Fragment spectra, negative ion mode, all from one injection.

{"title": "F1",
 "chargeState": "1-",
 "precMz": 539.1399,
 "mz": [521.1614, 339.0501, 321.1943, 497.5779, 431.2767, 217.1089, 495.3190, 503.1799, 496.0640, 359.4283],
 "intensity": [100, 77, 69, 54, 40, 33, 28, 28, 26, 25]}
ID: Best ion formula, uncertain: C24H27O14-. Another ion of the same compound would help confirm this. Much of the strong signal is not assigned to this ion. RT = 2542 s Energy setting: 35.

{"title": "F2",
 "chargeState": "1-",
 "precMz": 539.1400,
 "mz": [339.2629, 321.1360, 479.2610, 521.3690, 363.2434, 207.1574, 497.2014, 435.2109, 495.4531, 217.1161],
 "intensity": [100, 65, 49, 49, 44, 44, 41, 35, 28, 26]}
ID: Ion formula C24H27O14-; adduct and structure open. Another ion of the same compound would help confirm this. Much of the strong signal is not assigned to this ion. RT = 2540 s Energy setting: 35.

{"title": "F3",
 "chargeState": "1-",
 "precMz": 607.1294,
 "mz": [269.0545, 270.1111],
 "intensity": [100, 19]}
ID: Best ion formula, uncertain: C27H27O16-. This scan alone may not settle the call. Much of the strong signal is not assigned to this ion. RT = 2528 s Energy setting: 35.

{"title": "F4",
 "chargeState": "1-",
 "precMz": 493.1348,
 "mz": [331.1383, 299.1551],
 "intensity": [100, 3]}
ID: Best ion formula, uncertain: C23H25O12-. This scan alone may not settle the call. RT = 2546 s Energy setting: 35.

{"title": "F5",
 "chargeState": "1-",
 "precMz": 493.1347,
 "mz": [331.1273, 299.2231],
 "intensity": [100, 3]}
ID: Best ion formula, uncertain: C23H25O12-. This scan alone may not settle the call. RT = 2550 s Energy setting: 35.

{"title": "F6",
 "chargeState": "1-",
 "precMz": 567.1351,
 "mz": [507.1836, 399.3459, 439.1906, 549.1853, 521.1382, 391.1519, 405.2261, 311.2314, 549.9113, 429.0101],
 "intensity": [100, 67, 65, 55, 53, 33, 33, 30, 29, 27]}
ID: Best ion formula, uncertain: C25H27O15-. Much of the strong signal is not assigned to this ion. RT = 2527 s Energy setting: 35.

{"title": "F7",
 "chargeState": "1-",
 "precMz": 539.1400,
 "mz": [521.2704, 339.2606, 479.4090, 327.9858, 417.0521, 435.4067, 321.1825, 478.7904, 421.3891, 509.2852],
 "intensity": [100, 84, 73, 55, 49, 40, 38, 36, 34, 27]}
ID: Best ion formula, uncertain: C24H27O14-. Another ion of the same compound would help confirm this. Much of the strong signal is not assigned to this ion. RT = 2546 s Energy setting: 35.

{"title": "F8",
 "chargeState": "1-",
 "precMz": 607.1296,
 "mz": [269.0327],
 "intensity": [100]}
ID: Best ion formula, uncertain: C27H27O16-. This scan alone may not settle the call. RT = 2526 s Energy setting: 35.

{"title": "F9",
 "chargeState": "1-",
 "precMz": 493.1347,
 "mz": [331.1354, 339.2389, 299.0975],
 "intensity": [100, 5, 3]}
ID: Best ion formula, uncertain: C23H25O12-. Another ion of the same compound would help confirm this. Confidence 0.71. RT = 2539 s Energy setting: 35.

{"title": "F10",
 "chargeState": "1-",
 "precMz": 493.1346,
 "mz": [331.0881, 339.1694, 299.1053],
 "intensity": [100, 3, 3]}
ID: Likely formula C23H26O12 ([M-H]-, ion C23H25O12-). RT = 2544 s Energy setting: 35.

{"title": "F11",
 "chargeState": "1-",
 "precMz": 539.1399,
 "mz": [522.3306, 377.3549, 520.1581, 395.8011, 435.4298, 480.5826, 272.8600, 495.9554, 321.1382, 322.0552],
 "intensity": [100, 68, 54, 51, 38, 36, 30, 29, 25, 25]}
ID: Best ion formula, uncertain: C24H27O14-. Another ion of the same compound would help confirm this. Much of the strong signal is not assigned to this ion. RT = 2545 s Energy setting: 35.

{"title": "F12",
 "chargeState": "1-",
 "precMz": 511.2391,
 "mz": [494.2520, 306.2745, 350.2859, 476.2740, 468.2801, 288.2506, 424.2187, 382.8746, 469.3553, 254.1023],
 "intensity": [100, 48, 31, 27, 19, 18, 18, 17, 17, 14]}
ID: Ion formula C22H39O13-; adduct and structure open. This scan alone may not settle the call. Much of the strong signal is not assigned to this ion. RT = 2547 s Energy setting: 35.

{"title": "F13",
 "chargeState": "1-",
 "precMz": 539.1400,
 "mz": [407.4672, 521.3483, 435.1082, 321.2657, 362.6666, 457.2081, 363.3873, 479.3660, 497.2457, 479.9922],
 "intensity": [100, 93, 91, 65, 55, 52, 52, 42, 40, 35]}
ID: Best ion formula, uncertain: C24H27O14-. Much of the strong signal is not assigned to this ion. RT = 2550 s Energy setting: 35.

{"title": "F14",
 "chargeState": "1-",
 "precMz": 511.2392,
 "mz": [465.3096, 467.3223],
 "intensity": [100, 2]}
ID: Ion formula C22H39O13-; adduct and structure open. This scan alone may not settle the call. Much of the strong signal is not assigned to this ion. RT = 2537 s Energy setting: 35.

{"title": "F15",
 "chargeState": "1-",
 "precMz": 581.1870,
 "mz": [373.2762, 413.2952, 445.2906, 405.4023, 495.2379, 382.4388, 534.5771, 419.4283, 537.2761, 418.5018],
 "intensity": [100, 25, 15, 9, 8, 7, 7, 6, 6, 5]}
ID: Best ion formula, uncertain: C27H33O14-. Much of the strong signal is not assigned to this ion. RT = 2531 s Energy setting: 35.

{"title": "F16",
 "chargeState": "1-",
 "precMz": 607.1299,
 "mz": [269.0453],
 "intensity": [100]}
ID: Best ion formula, uncertain: C27H27O16-. Confidence 0.64. RT = 2523 s Energy setting: 35.
Peak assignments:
  269.0453 C15H9O5-

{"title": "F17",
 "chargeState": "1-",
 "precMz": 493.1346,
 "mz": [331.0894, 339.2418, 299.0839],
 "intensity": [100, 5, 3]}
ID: Likely formula C23H26O12 ([M-H]-, ion C23H25O12-). RT = 2537 s Energy setting: 35.

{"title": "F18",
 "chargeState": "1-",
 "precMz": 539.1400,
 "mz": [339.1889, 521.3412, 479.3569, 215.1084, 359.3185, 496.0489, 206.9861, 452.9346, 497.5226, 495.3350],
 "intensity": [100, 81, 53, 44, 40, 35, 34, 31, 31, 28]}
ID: Ion formula C24H27O14-; adduct and structure open. Another ion of the same compound would help confirm this. Much of the strong signal is not assigned to this ion. RT = 2536 s Energy setting: 35.

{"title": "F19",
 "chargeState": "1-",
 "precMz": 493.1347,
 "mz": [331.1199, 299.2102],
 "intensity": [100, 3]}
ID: Best ion formula, uncertain: C23H25O12-. Confidence 0.63. RT = 2548 s Energy setting: 35.
Peak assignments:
  331.1199 C18H19O6- (loss of C5H6O6)

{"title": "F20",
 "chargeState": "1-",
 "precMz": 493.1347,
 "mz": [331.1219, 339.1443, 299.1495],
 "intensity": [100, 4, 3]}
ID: Best ion formula, uncertain: C23H25O12-. This scan alone may not settle the call. RT = 2541 s Energy setting: 35.

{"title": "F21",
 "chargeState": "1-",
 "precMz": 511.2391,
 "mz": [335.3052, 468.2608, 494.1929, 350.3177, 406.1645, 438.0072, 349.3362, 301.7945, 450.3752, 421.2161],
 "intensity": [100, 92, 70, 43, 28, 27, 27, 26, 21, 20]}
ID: Ion formula C22H39O13-; adduct and structure open. This scan alone may not settle the call. Much of the strong signal is not assigned to this ion. RT = 2549 s Energy setting: 35.

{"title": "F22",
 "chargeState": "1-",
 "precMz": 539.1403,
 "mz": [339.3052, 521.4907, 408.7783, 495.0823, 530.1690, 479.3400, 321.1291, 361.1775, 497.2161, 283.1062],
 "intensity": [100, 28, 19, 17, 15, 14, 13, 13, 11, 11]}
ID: Best ion formula, uncertain: C24H27O14-. This scan alone may not settle the call. Much of the strong signal is not assigned to this ion. RT = 2533 s Energy setting: 35.

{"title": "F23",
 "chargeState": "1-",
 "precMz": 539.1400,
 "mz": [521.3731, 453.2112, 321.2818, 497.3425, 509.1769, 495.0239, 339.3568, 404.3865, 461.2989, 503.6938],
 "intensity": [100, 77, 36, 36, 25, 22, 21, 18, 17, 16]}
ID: Best ion formula, uncertain: C24H27O14-. Another ion of the same compound would help confirm this. Much of the strong signal is not assigned to this ion. RT = 2552 s Energy setting: 35.

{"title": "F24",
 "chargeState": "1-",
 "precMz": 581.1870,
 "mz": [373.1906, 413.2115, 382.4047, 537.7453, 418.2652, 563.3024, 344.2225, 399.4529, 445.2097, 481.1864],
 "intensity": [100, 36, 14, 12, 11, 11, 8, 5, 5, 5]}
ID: Best ion formula, uncertain: C27H33O14-. This scan alone may not settle the call. Much of the strong signal is not assigned to this ion. RT = 2529 s Energy setting: 35.

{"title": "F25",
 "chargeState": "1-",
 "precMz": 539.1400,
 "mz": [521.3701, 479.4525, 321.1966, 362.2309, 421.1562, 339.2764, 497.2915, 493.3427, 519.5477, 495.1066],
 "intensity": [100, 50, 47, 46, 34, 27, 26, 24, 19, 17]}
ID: Best ion formula, uncertain: C24H27O14-. Much of the strong signal is not assigned to this ion. RT = 2548 s Energy setting: 35.

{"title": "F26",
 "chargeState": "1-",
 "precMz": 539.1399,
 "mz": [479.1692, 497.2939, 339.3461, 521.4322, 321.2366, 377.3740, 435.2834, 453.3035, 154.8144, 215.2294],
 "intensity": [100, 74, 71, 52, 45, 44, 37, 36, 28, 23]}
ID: Best ion formula, uncertain: C24H27O14-. Much of the strong signal is not assigned to this ion. RT = 2544 s Energy setting: 35.

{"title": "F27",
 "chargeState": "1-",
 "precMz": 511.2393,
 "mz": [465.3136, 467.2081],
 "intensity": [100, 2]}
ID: Ion formula C22H39O13-; adduct and structure open. This scan alone may not settle the call. Much of the strong signal is not assigned to this ion. RT = 2539 s Energy setting: 35.

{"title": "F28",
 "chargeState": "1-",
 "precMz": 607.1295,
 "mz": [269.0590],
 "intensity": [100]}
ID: Best ion formula, uncertain: C25H26F3O14-. Another ion of the same compound would help confirm this. Confidence 0.76. RT = 2541 s Energy setting: 35.
Peak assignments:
  269.0590 C17H8F3-

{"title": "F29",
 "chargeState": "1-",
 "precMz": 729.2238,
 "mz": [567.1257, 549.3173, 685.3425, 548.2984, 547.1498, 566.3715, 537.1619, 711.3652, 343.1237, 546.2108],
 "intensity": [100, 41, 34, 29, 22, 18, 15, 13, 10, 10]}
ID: Best ion formula, uncertain: C32H41O19-. This scan alone may not settle the call. RT = 2551 s Energy setting: 35.

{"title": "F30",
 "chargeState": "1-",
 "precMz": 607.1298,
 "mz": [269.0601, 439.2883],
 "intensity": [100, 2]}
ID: Best ion formula, uncertain: C27H27O16-. Confidence 0.76. RT = 2524 s Energy setting: 35.

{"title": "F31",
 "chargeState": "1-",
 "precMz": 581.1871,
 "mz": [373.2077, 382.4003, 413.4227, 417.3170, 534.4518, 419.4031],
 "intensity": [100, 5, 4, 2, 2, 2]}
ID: Best ion formula, uncertain: C27H33O14-. This scan alone may not settle the call. Much of the strong signal is not assigned to this ion. RT = 2526 s Energy setting: 35.

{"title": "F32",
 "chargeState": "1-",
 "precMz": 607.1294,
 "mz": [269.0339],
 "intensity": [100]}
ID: Best ion formula, uncertain: C27H27O16-. This scan alone may not settle the call. Much of the strong signal is not assigned to this ion. RT = 2528 s Energy setting: 35.

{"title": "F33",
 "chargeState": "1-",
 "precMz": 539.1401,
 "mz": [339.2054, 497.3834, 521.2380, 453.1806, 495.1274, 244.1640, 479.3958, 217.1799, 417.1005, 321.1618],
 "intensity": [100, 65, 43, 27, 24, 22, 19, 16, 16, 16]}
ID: Ion formula C24H27O14-; adduct and structure open. Another ion of the same compound would help confirm this. Much of the strong signal is not assigned to this ion. RT = 2538 s Energy setting: 35.

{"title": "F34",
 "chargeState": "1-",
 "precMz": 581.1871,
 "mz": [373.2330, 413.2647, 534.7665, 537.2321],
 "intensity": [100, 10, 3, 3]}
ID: Best ion formula, uncertain: C27H33O14-. This scan alone may not settle the call. Much of the strong signal is not assigned to this ion. RT = 2522 s Energy setting: 35.

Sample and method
Listed for the study as a whole: Petroselinum crispum, blank sample
MS platform: LTQ-FT (Thermo Fisher Scientific)
Sample metadata: cultivar: Paramount; treatment: cultivation shelf grown; tissue: root; organism: Petroselinum crispum
Dataset: LC-MS analysis of parsley
